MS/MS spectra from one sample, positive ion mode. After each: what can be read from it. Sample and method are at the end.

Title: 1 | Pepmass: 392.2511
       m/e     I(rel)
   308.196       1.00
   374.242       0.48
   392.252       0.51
Best ion formula, uncertain: C21H34N3O4+. A better scan would help confirm this. RT = 304 s.
Annotated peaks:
- m/z 392.252 C21H34N3O4+ precursor
- m/z 374.242 C21H32N3O3+ (loss of H2O)
- m/z 308.196 C16H26N3O3+ (loss of C5H8O)

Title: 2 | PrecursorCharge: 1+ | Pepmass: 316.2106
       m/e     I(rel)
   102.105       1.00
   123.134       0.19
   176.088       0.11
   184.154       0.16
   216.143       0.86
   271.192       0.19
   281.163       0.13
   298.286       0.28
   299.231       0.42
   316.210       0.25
Ion formula C16H30NO5+; adduct and structure open. A better scan would help confirm this. Some main peaks are unassigned, so the spectrum may be mixed. RT = 312 s

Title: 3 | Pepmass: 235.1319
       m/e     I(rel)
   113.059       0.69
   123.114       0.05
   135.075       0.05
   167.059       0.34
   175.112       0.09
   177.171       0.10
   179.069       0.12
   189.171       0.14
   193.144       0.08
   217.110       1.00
Best ion formula, uncertain: C14H19O3+. Some main peaks are unassigned, so the spectrum may be mixed. RT = 316 s

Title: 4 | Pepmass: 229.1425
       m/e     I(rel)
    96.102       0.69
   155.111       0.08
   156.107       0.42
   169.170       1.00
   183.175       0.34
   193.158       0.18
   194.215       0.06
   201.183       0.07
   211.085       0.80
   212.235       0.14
Best ion formula, uncertain: C12H21O4+. This ion alone may not settle the call. Some main peaks are unassigned, so the spectrum may be mixed. RT = 317 s

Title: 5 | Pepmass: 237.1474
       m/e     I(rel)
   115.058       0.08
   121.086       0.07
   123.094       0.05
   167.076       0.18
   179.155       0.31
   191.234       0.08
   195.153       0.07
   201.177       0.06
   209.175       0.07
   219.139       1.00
Best ion formula, uncertain: C14H21O3+. RT = 319 s

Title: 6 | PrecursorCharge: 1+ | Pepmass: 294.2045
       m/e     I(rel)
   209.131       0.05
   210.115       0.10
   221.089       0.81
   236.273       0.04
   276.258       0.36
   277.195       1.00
Best ion formula, uncertain: C17H28NO3+. Some main peaks are unassigned, so the spectrum may be mixed. RT = 321 s

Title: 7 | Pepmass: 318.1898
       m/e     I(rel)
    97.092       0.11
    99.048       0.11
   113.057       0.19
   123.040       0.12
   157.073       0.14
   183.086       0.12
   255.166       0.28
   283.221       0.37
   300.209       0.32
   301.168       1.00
Ion formula C15H28NO6+; adduct and structure open. A better scan would help confirm this. Some main peaks are unassigned, so the spectrum may be mixed. RT = 322 s

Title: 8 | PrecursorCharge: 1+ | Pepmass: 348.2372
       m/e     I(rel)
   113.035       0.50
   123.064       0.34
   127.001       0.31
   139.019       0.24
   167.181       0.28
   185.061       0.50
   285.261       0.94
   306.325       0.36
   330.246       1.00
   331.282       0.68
Best ion formula, uncertain: C17H34NO6+. A better scan would help confirm this. Some main peaks are unassigned, so the spectrum may be mixed. RT = 326 s

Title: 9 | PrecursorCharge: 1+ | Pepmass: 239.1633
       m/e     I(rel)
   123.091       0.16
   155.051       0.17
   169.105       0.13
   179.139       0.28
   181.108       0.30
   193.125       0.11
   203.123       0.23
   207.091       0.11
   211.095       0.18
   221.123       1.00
Ion formula C14H23O3+; adduct and structure open. A better scan would help confirm this. Some main peaks are unassigned, so the spectrum may be mixed. RT = 329 s

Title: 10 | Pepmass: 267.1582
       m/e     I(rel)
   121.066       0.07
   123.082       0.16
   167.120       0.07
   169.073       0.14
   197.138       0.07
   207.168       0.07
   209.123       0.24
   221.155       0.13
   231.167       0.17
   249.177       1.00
Ion formula C15H23O4+; adduct and structure open. A better scan would help confirm this. Some main peaks are unassigned, so the spectrum may be mixed. RT = 332 s

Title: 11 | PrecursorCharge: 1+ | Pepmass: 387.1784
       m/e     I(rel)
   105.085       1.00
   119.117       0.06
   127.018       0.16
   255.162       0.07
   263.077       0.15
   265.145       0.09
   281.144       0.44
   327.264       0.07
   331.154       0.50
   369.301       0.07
Best ion formula, uncertain: C22H27O6+. A better scan would help confirm this. Some main peaks are unassigned, so the spectrum may be mixed. RT = 334 s

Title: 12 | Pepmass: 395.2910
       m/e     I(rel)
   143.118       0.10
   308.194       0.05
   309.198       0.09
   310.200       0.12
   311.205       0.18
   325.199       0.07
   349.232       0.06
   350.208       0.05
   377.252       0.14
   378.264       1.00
Precursor loses NH3 to 378.264. Low-mass fragments fit 143.118 C7H15N2O+. No formula scored well. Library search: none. RT = 334 s

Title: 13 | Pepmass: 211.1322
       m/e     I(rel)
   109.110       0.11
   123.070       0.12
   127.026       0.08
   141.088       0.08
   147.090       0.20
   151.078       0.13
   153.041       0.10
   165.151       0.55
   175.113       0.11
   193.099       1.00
Ion formula C12H19O3+; adduct and structure open. A better scan would help confirm this. Some main peaks are unassigned, so the spectrum may be mixed. RT = 335 s

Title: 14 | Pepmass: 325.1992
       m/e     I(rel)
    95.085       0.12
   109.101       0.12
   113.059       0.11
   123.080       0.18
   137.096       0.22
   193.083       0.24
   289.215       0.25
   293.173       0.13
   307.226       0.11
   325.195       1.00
Precursor loses CH4O to 293.173. Low-mass fragments fit 137.096 C9H13O+, 113.059 C6H9O2+, 109.101 C8H13+, 95.085 C7H11+. No formula scored well. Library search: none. RT = 338 s

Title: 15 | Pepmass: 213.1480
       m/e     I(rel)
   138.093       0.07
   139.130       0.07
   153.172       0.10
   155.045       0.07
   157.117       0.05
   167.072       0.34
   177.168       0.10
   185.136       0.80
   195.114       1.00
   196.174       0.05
Ion formula C12H21O3+; adduct and structure open. A better scan would help confirm this. Some main peaks are unassigned, so the spectrum may be mixed. RT = 341 s

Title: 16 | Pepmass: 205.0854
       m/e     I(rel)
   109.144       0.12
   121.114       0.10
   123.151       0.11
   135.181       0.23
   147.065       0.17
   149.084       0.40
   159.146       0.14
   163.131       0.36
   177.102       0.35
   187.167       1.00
Best ion formula, uncertain: C12H13O3+. A better scan would help confirm this. Some main peaks are unassigned, so the spectrum may be mixed. RT = 342 s

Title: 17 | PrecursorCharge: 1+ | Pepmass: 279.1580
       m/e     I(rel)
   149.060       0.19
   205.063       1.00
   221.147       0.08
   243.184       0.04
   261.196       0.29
Best ion formula, uncertain: C16H23O4+. Some main peaks are unassigned, so the spectrum may be mixed. RT = 346 s

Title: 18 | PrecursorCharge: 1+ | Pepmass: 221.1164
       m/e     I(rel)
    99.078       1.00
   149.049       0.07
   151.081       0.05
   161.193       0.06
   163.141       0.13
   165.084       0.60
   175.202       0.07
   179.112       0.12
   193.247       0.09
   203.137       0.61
Ion formula C13H17O3+; adduct and structure open. A better scan would help confirm this. Some main peaks are unassigned, so the spectrum may be mixed. RT = 348 s

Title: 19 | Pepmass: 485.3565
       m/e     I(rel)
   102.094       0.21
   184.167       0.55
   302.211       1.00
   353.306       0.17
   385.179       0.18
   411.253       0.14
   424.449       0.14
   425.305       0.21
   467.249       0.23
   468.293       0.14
Best ion formula, uncertain: C26H49N2O6+. Some main peaks are unassigned, so the spectrum may be mixed. RT = 351 s

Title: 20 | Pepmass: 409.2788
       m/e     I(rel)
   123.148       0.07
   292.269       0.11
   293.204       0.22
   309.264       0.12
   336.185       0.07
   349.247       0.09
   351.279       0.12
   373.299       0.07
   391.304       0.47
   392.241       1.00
Best ion formula, uncertain: C21H37N4O4+. This ion alone may not settle the call. RT = 355 s

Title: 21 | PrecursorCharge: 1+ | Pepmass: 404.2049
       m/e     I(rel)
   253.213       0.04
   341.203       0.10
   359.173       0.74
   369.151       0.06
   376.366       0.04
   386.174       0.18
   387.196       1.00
Best ion formula, uncertain: C22H30NO6+. RT = 360 s

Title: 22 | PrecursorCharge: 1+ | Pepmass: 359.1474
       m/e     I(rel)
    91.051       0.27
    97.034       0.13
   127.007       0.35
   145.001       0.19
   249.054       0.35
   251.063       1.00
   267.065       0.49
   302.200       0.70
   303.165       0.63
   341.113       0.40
Ion formula C20H23O6+; adduct and structure open. A better scan would help confirm this. Some main peaks are unassigned, so the spectrum may be mixed. RT = 361 s

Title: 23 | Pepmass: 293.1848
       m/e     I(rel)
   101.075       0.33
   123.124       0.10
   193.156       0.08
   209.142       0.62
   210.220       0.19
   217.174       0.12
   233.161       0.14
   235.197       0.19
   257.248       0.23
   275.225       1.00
Best ion formula, uncertain: C16H25N2O3+. RT = 361 s

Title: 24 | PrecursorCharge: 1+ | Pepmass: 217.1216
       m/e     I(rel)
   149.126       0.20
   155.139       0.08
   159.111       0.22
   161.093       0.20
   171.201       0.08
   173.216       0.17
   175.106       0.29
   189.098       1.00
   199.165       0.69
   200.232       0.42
Ion formula C14H17O2+; adduct and structure open. A better scan would help confirm this. Some main peaks are unassigned, so the spectrum may be mixed. RT = 366 s

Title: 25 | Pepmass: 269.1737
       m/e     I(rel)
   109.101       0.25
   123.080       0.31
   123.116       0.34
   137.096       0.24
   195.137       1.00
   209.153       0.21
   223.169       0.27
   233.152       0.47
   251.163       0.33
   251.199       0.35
Ion C15H25O4+, likely [M+H]+ of C15H24O4; structure open. RT = 367 s.
Annotated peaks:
- m/z 251.163 C15H23O3+ (loss of H2O)
- m/z 233.152 C15H21O2+ (loss of 2 H2O)
- m/z 223.169 C14H23O2+ (loss of CH2O2)
- m/z 209.153 C13H21O2+ (loss of C2H4O2)
- m/z 195.137 C12H19O2+ (loss of C3H6O2)
- m/z 137.096 C9H13O+
- m/z 123.116 C9H15+
- m/z 123.080 C8H11O+
- m/z 109.101 C8H13+

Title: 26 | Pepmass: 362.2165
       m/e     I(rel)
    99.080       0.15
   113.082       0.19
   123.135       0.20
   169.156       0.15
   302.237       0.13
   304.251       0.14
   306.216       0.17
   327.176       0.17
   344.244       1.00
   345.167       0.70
Best ion formula, uncertain: C17H32NO7+. A better scan would help confirm this. RT = 373 s

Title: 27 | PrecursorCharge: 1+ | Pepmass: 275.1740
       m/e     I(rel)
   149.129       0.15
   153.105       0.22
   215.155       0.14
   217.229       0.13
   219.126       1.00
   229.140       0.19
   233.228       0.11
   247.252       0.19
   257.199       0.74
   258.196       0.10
Best ion formula, uncertain: C16H23N2O2+. This ion alone may not settle the call. RT = 377 s

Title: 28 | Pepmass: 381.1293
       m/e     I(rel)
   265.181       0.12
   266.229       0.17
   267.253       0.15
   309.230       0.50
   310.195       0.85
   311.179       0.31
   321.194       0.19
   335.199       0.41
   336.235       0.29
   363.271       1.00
Best ion formula, uncertain: C20H22NaO6+. A better scan would help confirm this. Some main peaks are unassigned, so the spectrum may be mixed. RT = 380 s

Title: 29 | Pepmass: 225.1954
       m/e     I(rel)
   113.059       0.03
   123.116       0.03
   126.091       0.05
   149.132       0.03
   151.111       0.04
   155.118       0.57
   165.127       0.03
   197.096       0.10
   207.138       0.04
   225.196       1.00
Ion C13H25N2O+, likely [M+H]+ of C13H24N2O; structure open. RT = 382 s.
Annotated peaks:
- m/z 225.196 C13H25N2O+ precursor
- m/z 165.127 C11H17O+ (loss of C2H8N2)
- m/z 155.118 C8H15N2O+ (loss of C5H10)
- m/z 151.111 C10H15O+ (loss of C3H10N2)
- m/z 149.132 C11H17+ (loss of C2H8N2O)
- m/z 126.091 C7H12NO+ (loss of C6H13N)
- m/z 123.116 C9H15+

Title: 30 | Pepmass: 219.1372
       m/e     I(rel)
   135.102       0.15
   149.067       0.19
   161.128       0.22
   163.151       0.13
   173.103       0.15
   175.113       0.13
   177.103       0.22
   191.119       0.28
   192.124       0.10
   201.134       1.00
Ion formula C14H19O2+; adduct and structure open. A better scan would help confirm this. Some main peaks are unassigned, so the spectrum may be mixed. RT = 383 s

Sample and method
Source: Homo sapiens
Instrument: LTQ Orbitrap Velos
Extract: MPLEx chloroform phase (lipids)
Time: 12 h
Material: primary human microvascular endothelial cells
Treatment: mock infection
Method: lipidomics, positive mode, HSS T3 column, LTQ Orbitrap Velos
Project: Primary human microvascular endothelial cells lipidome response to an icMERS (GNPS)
Keywords: omics, lipidomics, MERS-CoV
Repository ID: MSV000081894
